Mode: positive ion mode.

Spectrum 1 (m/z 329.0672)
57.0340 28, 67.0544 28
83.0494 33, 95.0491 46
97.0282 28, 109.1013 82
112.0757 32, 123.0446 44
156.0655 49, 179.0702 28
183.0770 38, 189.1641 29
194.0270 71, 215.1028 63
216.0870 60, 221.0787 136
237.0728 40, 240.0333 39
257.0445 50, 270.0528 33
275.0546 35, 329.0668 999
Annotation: Low-mass fragments fit 123.0446 C7H7O2+, 112.0757 C6H10NO+, 109.1013 C8H13+, 97.0282 C5H5O2+, 95.0491 C6H7O+, 83.0494 C5H7O+, 67.0544 C5H7+, 57.0340 C3H5O+. Formula: undetermined. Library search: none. Retention time: 0.6 min.

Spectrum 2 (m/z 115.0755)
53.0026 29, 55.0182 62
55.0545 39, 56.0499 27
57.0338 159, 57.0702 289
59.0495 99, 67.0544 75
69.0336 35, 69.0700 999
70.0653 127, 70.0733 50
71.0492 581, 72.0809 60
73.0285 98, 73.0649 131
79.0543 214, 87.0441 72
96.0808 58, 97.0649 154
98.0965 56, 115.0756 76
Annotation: Mass differences fit H2O to 97.0649, 2 H2O to 79.0543, C2H2O to 73.0649, CH2O2 to 69.0700. Low-mass fragments fit 97.0649 C6H9O+, 87.0441 C4H7O2+, 73.0649 C4H9O+, 73.0285 C3H5O2+, 71.0492 C4H7O+, 70.0653 C4H8N+, 69.0700 C5H9+, 67.0544 C5H7+, 59.0495 C3H7O+, 57.0702 C4H9+, 57.0338 C3H5O+, 55.0182 C3H3O+. Formula: undetermined. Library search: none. Retention time: 0.9 min.

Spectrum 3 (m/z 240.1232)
57.0702 29, 69.0700 66 <C5H9+ (loss of C7H9NO4)>
79.0543 31, 95.0492 93 <C6H7O+ (loss of C6H11NO3)>
97.0649 86 <C6H9O+ (loss of C6H9NO3)>, 115.0754 382 <C6H11O2+ (loss of C6H7NO2)>
123.0441 49 <C7H7O2+ (loss of C5H11NO2)>, 125.0235 42 <C6H5O3+ (loss of C6H13NO)>
125.0598 38, 135.0806 26
139.0390 35, 139.0755 35
142.0500 43 <C6H8NO3+ (loss of C6H10O)>, 153.0911 102 <C9H13O2+ (loss of C3H5NO2)>
163.0751 36, 163.0869 56
180.1018 33, 181.0851 104 <C10H13O3+ (loss of C2H5NO)>
198.1126 999 <C10H16NO3+ (loss of C2H2O)>, 199.0968 46 <C10H15O4+ (loss of C2H3N)>
199.1159 202, 223.1098 42
Annotation: C12H18NO4+; most likely C12H17NO4 as [M+H]+. No structure assigned. Retention time: 1.2 min.

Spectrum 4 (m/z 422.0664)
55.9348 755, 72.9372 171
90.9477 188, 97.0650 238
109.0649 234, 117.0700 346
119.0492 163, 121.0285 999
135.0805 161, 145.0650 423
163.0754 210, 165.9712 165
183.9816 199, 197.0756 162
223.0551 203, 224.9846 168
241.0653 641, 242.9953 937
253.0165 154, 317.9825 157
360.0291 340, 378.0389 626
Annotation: Low-mass fragments fit 135.0805 C9H11O+, 117.0700 C9H9+, 109.0649 C7H9O+, 97.0650 C6H9O+. Formula: undetermined. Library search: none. Retention time: 1.5 min.

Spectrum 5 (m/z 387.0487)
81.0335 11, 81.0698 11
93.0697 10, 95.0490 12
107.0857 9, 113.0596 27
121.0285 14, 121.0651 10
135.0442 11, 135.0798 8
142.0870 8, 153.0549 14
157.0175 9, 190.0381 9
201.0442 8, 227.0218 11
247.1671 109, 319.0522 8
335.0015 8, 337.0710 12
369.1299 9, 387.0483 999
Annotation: Low-mass fragments fit 153.0549 C8H9O3+, 121.0651 C8H9O+, 113.0596 C6H9O2+, 107.0857 C8H11+, 95.0490 C6H7O+, 93.0697 C7H9+, 81.0698 C6H9+, 81.0335 C5H5O+. Formula: undetermined. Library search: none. Retention time: 1.5 min.

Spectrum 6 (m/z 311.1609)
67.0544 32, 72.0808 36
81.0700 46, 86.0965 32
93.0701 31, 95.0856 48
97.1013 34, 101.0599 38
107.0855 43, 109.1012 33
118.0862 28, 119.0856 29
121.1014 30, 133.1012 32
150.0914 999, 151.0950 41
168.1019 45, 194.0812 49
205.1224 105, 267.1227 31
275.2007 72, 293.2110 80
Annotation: Ion formula probably C18H24NaO3+. This ion alone may not settle the call. Much of the strong signal is not assigned to this ion. Retention time: 4.0 min.

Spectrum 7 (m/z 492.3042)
71.0493 172 <C4H7O+>, 71.0857 26
81.0700 31, 83.0856 33
95.0856 138 <C7H11+>, 111.0805 52 <C7H11O+>
119.0856 36, 123.1170 27
127.0754 33, 129.0911 44 <C7H13O2+>
189.0914 26, 191.1067 41 <C12H15O2+>
217.1223 23, 219.1383 25
251.1368 25, 252.1208 265 <C11H19NNaO4+>
320.2591 41 <C20H34NO2+ (loss of C4H9N2NaO4)>, 347.2220 207 <C21H31O4+ (loss of C3H12N3NaO2)>
348.2251 87, 365.2043 999 <C17H30N2NaO5+ (loss of C7H13NO)>
366.2063 106, 492.3044 402 <precursor>
Annotation: Ion formula probably C24H43N3NaO6+. Retention time: 5.1 min.

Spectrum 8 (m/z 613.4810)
67.0544 229 <C5H7+>, 69.0700 119 <C5H9+>
81.0700 337 <C6H9+>, 83.0856 105 <C6H11+>
93.0700 168 <C7H9+>, 95.0856 325 <C7H11+>
105.0700 107 <C8H9+>, 107.0856 144 <C8H11+>
109.1013 186 <C8H13+>, 119.0856 154 <C9H11+>
121.1013 152 <C9H13+>, 133.1013 173 <C10H13+>
135.1170 136 <C10H15+>, 145.1013 136 <C11H13+>
147.1169 171 <C11H15+>, 159.1169 125 <C12H15+>
161.1326 129 <C12H17+>, 173.1324 98 <C13H17+>
259.2060 201 <C18H27O+>, 337.2740 156 <C21H37O3+>
595.4728 98 <C39H63O4+ (loss of H2O)>, 613.4843 999 <precursor>
Annotation: C39H65O5+; most likely C39H64O5 as [M+H]+. No structure assigned. Retention time: 9.7 min.

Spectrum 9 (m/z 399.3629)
57.0703 114 <C4H9+>, 69.0701 68 <C5H9+>
71.0855 74 <C5H11+>, 81.0700 69 <C6H9+>
83.0492 77 <C5H7O+>, 95.0858 122 <C7H11+>
97.0649 990 <C6H9O+>, 109.0649 986 <C7H9O+>
109.1012 85 <C8H13+>, 123.0806 88 <C8H11O+>
135.1170 66 <C10H15+>, 145.1008 40 <C11H13+>
149.1327 55 <C11H17+>, 159.1170 87 <C12H15+>
161.1324 64 <C12H17+>, 187.1485 73 <C14H19+>
200.0920 92, 201.1641 105 <C15H21+ (loss of C13H26O)>
214.1071 73, 381.3520 130 <C28H45+ (loss of H2O)>
382.2735 100, 399.3622 999 <precursor>
Annotation: [M+H]+ of C28H46O; best candidate, uncertain: campest-4-en-3-one, CC(C)C(C)CCC(C)C1CCC2C3CCC4=CC(=O)CCC4(C)C3CCC12C. Retention time: 10.5 min.
Possible structures for C28H46O [M+H]+ (probability): campest-4-en-3-one, CC(C)C(C)CCC(C)C1CCC2C3CCC4=CC(=O)CCC4(C)C3CCC12C 0.68; CCC(C)CCCC(C)C1CCC2C3CCC4=CC(=O)CCC4(C)C3CCC12C 0.03; other 0.29

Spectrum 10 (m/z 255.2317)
57.0702 857 <C4H9+ (loss of C12H22O2)>, 67.0543 393 <C5H7+ (loss of C11H24O2)>
69.0700 744 <C5H9+ (loss of C11H22O2)>, 71.0855 466 <C5H11+ (loss of C11H20O2)>
81.0697 605 <C6H9+ (loss of C10H22O2)>, 83.0855 999 <C6H11+ (loss of C10H20O2)>
84.9599 462, 95.0857 825 <C7H11+ (loss of C9H20O2)>
97.0649 436 <C6H9O+ (loss of C10H22O)>, 97.1013 463 <C7H13+ (loss of C9H18O2)>
107.0857 584 <C8H11+ (loss of C8H20O2)>, 109.1009 473 <C8H13+ (loss of C8H18O2)>
113.9638 768, 121.1012 470 <C9H13+ (loss of C7H18O2)>
131.9743 436, 135.1167 496 <C10H15+ (loss of C6H16O2)>
149.1324 598, 155.9747 903
167.1429 759 <C11H19O+ (loss of C5H12O)>, 172.0968 705
214.1075 927, 219.2114 466 <C16H27+ (loss of 2 H2O)>
Annotation: Ion formula C16H31O2+; adduct and structure open. Retention time: 12.5 min.

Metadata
Species: Alternaria
Instrument: Q Exactive
Run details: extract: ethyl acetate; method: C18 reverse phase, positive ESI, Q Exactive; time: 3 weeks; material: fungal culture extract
Title: Chemical and Genetic Fungal Diversity
Tags: LCMS, ALTERNARIA
